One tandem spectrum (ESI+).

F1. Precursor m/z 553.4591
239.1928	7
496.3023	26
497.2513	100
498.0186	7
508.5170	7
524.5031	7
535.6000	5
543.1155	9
Ion formula probably C35H62NaO3+. Another ion of the same compound would help confirm this. Much of the strong signal is not assigned to this ion. Observed at 3647 s.

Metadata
Sample origin: Homo sapiens
Mass spectrometer: LTQ Orbitrap Velos
Sample: time: 7 h; strain: Calu-3; material: cultured lung cells, lipid extract; treatment: pandemic H1N1 influenza virus (Cal04); extract: MPLEx chloroform/methanol, organic phase (lipids); method: lipidomics LC-MS/MS, positive mode, C18 column, LTQ Orbitrap Velos
Project: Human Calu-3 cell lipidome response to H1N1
Keywords: omics, lipidomics, H7N9
Accession: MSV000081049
